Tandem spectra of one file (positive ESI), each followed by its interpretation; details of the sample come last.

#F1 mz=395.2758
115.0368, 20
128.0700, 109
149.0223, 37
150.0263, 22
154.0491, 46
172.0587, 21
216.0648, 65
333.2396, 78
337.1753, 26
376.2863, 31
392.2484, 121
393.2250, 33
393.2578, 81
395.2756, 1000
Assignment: Low-mass fragments fit 154.0491 C7H8NO3+, 149.0223 C8H5O3+, 128.0700 C6H10NO2+. Commonly read as 149.0223 (phthalate), though other structures fit. Retention 6.3 min.

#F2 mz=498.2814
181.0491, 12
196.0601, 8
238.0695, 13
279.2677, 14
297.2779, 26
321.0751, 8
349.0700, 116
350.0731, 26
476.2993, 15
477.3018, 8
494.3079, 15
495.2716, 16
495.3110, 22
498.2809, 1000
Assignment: Ion formula C27H41NNaO6+; adduct and structure open. Another ion of the same compound would help confirm this. Retention 6.4 min.

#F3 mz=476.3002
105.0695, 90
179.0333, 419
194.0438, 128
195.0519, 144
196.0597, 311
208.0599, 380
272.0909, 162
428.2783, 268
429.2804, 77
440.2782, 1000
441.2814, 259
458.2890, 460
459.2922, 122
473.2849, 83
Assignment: Likely formula C27H41NO6 ([M+H]+, ion C27H42NO6+). Retention 6.5 min.
Fragment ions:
m/z 105.0695 C8H9+
m/z 194.0438 C9H8NO4+
m/z 195.0519 C9H9NO4+•
m/z 196.0597 C9H10NO4+
m/z 208.0599 C10H10NO4+
m/z 428.2783 C26H38NO4+ (loss of CH4O2)
m/z 440.2782 C27H38NO4+ (loss of 2 H2O)
m/z 458.2890 C27H40NO5+ (loss of H2O)

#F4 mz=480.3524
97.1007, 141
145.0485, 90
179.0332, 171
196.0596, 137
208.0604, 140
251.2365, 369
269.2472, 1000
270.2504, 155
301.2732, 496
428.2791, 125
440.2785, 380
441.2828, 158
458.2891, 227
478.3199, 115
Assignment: Likely formula C24H46O8 ([M+NH4]+, ion C24H50NO8+). Retention 6.6 min.
Fragment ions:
m/z 97.1007 C7H13+
m/z 145.0485 C6H9O4+
m/z 196.0596 C9H10NO4+
m/z 251.2365 C17H31O+
m/z 269.2472 C17H33O2+
m/z 301.2732 C18H37O3+ (loss of C6H13NO5)

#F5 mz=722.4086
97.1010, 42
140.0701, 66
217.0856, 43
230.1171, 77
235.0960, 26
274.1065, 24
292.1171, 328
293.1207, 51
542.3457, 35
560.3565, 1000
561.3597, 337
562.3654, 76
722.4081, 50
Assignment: Losses from the precursor: C6H10O5 to 560.3565. Low-mass fragments fit 140.0701 C7H10NO2+. Retention 6.6 min.

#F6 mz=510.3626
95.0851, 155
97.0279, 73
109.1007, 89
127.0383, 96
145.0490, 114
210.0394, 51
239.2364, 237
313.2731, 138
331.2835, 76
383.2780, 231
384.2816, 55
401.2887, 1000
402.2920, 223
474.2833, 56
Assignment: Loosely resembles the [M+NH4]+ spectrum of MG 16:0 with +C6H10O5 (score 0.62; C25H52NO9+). Tentative formulas, best first: C25H52NO9+ (76% of fragment height). Low-mass fragments fit 145.0490 C6H9O4+, 127.0383 C6H7O3+, 109.1007 C8H13+, 97.0279 C5H5O2+, 95.0851 C7H11+. Retention 7.2 min.

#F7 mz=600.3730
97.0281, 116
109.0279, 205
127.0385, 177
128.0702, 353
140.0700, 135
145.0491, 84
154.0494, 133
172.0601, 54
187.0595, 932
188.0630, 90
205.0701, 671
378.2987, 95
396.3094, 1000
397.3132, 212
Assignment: Tentatively Epicoccamide B, CC(=O)OC1C(O)C(CO)OC(OCCCCCCCCCCCCCCC(C)C(O)=C2C(=O)C(C)N(C)C2=O)C1O or a related isomer (C31H53NO10, [M+H]+). Likely class: Fatty Acyls. Retention 7.3 min.
Fragment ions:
m/z 97.0281 C5H5O2+
m/z 109.0279 C6H5O2+
m/z 127.0385 C6H7O3+
m/z 128.0702 C6H10NO2+
m/z 140.0700 C7H10NO2+
m/z 145.0491 C6H9O4+
m/z 154.0494 C7H8NO3+
m/z 172.0601 C7H10NO4+
m/z 187.0595 C8H11O5+
m/z 205.0701 C8H13O6+
m/z 378.2987 C23H40NO3+
m/z 396.3094 C23H42NO4+
Possible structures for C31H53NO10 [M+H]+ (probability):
epicoccamide C, CC(=O)OCC1OC(OCCCCCCCCCCCCCCC(C)C(O)=C2C(=O)C(C)N(C)C2=O)C(O)C(O)C1O: 0.14
Epicoccamide B, CC(=O)OC1C(O)C(CO)OC(OCCCCCCCCCCCCCCC(C)C(O)=C2C(=O)C(C)N(C)C2=O)C1O: 0.09
none of these: 0.77

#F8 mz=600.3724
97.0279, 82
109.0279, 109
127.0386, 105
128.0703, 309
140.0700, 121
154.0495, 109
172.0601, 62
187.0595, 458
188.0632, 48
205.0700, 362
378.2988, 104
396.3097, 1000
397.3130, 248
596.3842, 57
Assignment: Tentatively Epicoccamide B, CC(=O)OC1C(O)C(CO)OC(OCCCCCCCCCCCCCCC(C)C(O)=C2C(=O)C(C)N(C)C2=O)C1O or a related isomer (C31H53NO10, [M+H]+). Likely class: Fatty Acyls. Retention 7.4 min.
Fragment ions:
m/z 97.0279 C5H5O2+
m/z 109.0279 C6H5O2+
m/z 127.0386 C6H7O3+
m/z 128.0703 C6H10NO2+
m/z 140.0700 C7H10NO2+
m/z 154.0495 C7H8NO3+
m/z 172.0601 C7H10NO4+
m/z 187.0595 C8H11O5+
m/z 205.0700 C8H13O6+
m/z 378.2988 C23H40NO3+
m/z 396.3097 C23H42NO4+
Possible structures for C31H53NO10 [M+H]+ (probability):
epicoccamide C, CC(=O)OCC1OC(OCCCCCCCCCCCCCCC(C)C(O)=C2C(=O)C(C)N(C)C2=O)C(O)C(O)C1O: 0.14
Epicoccamide B, CC(=O)OC1C(O)C(CO)OC(OCCCCCCCCCCCCCCC(C)C(O)=C2C(=O)C(C)N(C)C2=O)C1O: 0.09
none of these: 0.77

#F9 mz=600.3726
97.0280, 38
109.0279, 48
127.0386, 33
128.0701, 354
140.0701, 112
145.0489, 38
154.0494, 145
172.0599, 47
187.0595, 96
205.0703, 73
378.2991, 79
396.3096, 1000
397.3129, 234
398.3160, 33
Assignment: Tentatively Epicoccamide B, CC(=O)OC1C(O)C(CO)OC(OCCCCCCCCCCCCCCC(C)C(O)=C2C(=O)C(C)N(C)C2=O)C1O or a related isomer (C31H53NO10, [M+H]+). Likely class: Fatty Acyls. Retention 7.4 min.
Fragment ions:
m/z 109.0279 C6H5O2+
m/z 128.0701 C6H10NO2+
m/z 140.0701 C7H10NO2+
m/z 154.0494 C7H8NO3+
m/z 172.0599 C7H10NO4+
m/z 187.0595 C8H11O5+
m/z 205.0703 C8H13O6+
m/z 378.2991 C23H40NO3+
m/z 396.3096 C23H42NO4+
Possible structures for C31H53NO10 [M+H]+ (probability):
epicoccamide C, CC(=O)OCC1OC(OCCCCCCCCCCCCCCC(C)C(O)=C2C(=O)C(C)N(C)C2=O)C(O)C(O)C1O: 0.14
Epicoccamide B, CC(=O)OC1C(O)C(CO)OC(OCCCCCCCCCCCCCCC(C)C(O)=C2C(=O)C(C)N(C)C2=O)C1O: 0.09
none of these: 0.77

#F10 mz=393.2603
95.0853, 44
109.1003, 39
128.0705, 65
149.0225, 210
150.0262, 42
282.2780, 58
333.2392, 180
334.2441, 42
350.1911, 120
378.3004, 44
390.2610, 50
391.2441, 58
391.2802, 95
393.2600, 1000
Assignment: Likely formula C21H38O5 ([M+Na]+, ion C21H38NaO5+). Retention 7.7 min.

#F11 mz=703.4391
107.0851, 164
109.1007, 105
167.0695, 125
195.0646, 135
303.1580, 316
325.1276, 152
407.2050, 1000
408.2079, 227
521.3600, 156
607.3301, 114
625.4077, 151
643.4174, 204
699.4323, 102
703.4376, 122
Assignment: Tentative composition C40H63O10+. Retention 8.0 min.
Fragment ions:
m/z 107.0851 C8H11+
m/z 109.1007 C8H13+
m/z 167.0695 C9H11O3+
m/z 195.0646 C10H11O4+
m/z 303.1580 C18H23O4+
m/z 325.1276 C16H21O7+
m/z 407.2050 C22H31O7+
m/z 521.3600 C34H49O4+ (loss of C6H14O6)
m/z 625.4077 C38H57O7+ (loss of C2H6O3)
m/z 643.4174 C38H59O8+ (loss of C2H4O2)
m/z 703.4376 C40H63O10+ precursor

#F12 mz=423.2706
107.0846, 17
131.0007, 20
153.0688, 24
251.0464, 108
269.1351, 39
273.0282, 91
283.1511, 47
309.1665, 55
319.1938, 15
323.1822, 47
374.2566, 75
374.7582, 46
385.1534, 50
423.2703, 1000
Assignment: Tentative composition C22H40NaO6+. Retention 8.1 min.

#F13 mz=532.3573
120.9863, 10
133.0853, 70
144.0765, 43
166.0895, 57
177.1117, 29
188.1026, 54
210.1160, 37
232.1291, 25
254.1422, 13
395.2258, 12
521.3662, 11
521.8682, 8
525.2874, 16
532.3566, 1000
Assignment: Low-mass fragments fit 144.0765 C5H10N3O2+, 133.0853 C6H13O3+. Commonly read as 133.0853 (polyethylene glycol unit), though other structures fit. Retention 10.3 min.

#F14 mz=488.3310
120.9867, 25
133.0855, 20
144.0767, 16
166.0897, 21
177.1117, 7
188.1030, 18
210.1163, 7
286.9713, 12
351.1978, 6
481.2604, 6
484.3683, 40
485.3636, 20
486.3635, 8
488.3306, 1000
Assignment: Low-mass fragments fit 144.0767 C5H10N3O2+, 133.0855 C6H13O3+. Commonly read as 133.0855 (polyethylene glycol unit), though other structures fit. Retention 10.4 min.

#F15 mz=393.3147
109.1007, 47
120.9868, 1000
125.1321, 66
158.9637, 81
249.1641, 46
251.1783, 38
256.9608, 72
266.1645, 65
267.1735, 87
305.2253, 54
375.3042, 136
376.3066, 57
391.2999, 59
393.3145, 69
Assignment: Losses from the precursor: H2O to 375.3042. Low-mass fragments fit 125.1321 C9H17+. Retention 10.7 min.

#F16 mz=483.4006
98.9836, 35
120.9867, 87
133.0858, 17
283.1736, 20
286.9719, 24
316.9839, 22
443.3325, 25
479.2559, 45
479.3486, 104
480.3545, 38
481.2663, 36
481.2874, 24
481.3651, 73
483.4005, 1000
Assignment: Low-mass fragments fit 133.0858 C6H13O3+. Commonly read as 133.0858 (polyethylene glycol unit), though other structures fit. Retention 10.7 min.

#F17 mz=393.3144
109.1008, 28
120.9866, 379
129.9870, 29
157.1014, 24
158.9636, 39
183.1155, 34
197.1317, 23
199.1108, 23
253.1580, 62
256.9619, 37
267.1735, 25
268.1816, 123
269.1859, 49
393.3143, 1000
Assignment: Low-mass fragments fit 109.1008 C8H13+. Retention 10.9 min.

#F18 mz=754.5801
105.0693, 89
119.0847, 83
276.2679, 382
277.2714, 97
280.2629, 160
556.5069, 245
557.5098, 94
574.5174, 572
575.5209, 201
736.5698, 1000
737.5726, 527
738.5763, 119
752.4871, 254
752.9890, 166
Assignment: Likely formula C43H79NO9 ([M+H]+, ion C43H80NO9+). Retention 11.2 min.
Fragment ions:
m/z 105.0693 C8H9+
m/z 119.0847 C9H11+
m/z 276.2679 C19H34N+
m/z 280.2629 C18H34NO+
m/z 556.5069 C37H66NO2+ (loss of C6H14O7)
m/z 574.5174 C37H68NO3+ (loss of C6H12O6)
m/z 736.5698 C43H78NO8+ (loss of H2O)

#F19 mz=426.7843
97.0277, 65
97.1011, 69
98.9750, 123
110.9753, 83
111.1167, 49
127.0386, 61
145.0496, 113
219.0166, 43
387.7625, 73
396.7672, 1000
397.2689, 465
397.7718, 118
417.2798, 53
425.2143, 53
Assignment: Low-mass fragments fit 127.0386 C6H7O3+, 97.1011 C7H13+, 97.0277 C5H5O2+. Retention 11.5 min.

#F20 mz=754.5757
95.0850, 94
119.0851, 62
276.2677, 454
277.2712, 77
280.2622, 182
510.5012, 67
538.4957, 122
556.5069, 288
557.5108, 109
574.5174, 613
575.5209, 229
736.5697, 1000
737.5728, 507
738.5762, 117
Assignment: Low-mass fragments fit 119.0851 C9H11+, 95.0850 C7H11+. Retention 11.6 min.

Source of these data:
Source given for the study: culture-fungus
MS platform: maXis
Preparation in this study: Rice solid-medium fermentation, methanol extraction, vacuum liquid chromatography with hexane-dichloromethane-methanol gradient; LC-MS on maXis QTOF.
Sample: material: fungal culture extract on rice medium; method: maXis QTOF LC-MS; medium: rice
Dataset: Deep Sea Marine Fungus VLC Fractions
